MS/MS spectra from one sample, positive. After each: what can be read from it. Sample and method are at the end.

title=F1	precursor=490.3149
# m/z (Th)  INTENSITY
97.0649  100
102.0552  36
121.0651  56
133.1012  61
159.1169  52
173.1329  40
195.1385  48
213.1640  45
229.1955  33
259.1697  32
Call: Best ion formula, uncertain: C28H44NO6+. Confidence 0.78. Retention 22.2 min.
Peak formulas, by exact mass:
  97.0649 C6H9O+
  102.0552 C4H8NO2+
  121.0651 C8H9O+
  133.1012 C10H13+
  159.1169 C12H15+
  173.1329 C13H17+
  195.1385 C12H19O2+
  213.1640 C16H21+
  229.1955 C17H25+
  259.1697 C17H23O2+

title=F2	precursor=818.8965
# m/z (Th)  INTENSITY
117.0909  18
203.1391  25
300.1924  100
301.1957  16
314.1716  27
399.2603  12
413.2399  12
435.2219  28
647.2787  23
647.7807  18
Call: No annotation. Retention 22.2 min.

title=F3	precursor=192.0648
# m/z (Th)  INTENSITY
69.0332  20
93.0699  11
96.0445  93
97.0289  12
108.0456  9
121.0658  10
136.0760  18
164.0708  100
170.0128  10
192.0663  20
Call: Best ion formula, uncertain: C10H10NO3+. The call may need more than this one scan. Confidence 0.81. Retention 22.3 min.
Peak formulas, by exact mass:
  69.0332 C4H5O+
  93.0699 C7H9+
  96.0445 C5H6NO+
  97.0289 C5H5O2+
  121.0658 C8H9O+
  136.0760 C8H10NO+
  164.0708 C9H10NO2+
  192.0663 precursor

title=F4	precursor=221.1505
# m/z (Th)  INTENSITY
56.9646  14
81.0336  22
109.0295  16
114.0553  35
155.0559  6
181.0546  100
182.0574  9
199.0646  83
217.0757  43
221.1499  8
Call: The ion is C12H22NaO2+. Another ion of the same compound would help confirm this. Much of the strong signal is not assigned to this ion. Retention 22.4 min.

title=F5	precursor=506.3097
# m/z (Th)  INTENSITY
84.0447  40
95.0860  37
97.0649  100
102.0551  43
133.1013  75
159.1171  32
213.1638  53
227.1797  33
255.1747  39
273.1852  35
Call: Ion C28H44NO7+, likely [M+H]+ of C28H43NO7; structure open. Confidence 0.82. Retention 22.6 min.
Peak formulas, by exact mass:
  84.0447 C4H6NO+
  95.0860 C7H11+
  97.0649 C6H9O+
  102.0551 C4H8NO2+
  133.1013 C10H13+
  159.1171 C12H15+
  213.1638 C16H21+
  227.1797 C17H23+
  255.1747 C18H23O+
  273.1852 C18H25O2+

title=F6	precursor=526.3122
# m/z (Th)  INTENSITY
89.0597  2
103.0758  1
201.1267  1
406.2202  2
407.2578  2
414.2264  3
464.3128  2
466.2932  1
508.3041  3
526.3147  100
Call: Best ion formula, uncertain: C29H45NNaO6+. Confidence 0.57. Retention 22.6 min.
Peak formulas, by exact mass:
  103.0758 C5H11O2+
  406.2202 C20H33NNaO6+
  414.2264 C22H33NNaO5+
  464.3128 C28H43NNaO3+
  466.2932 C27H41NNaO4+
  508.3041 C29H43NNaO5+
  526.3147 precursor

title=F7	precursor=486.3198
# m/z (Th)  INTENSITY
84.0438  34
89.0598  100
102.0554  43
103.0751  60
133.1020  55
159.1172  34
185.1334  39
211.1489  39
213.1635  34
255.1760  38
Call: Best ion formula, uncertain: C29H44NO5+. Another ion of the same compound would help confirm this. Confidence 0.88. Retention 22.6 min.
Peak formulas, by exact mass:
  84.0438 C4H6NO+
  102.0554 C4H8NO2+
  103.0751 C5H11O2+
  133.1020 C10H13+
  159.1172 C12H15+
  185.1334 C14H17+
  211.1489 C16H19+
  213.1635 C16H21+

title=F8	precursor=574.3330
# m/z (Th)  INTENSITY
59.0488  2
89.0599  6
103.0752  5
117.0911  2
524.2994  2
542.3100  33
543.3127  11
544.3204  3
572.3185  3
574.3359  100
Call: Neutral losses: CH4O to 542.3100. Low-mass fragments fit 117.0911 C6H13O2+, 89.0599 C4H9O2+, 59.0488 C3H7O+. Retention 22.7 min.

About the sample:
Species: Streptomyces
Mass spectrometer: maXis
Preparation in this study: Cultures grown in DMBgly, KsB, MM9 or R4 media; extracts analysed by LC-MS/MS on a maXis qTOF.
Run details: medium: R4; strain: DH12
Study: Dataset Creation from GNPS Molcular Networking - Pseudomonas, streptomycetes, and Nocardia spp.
Keywords: paired omics, Pseudomonas, Nocardia, Streptomycetes
MassIVE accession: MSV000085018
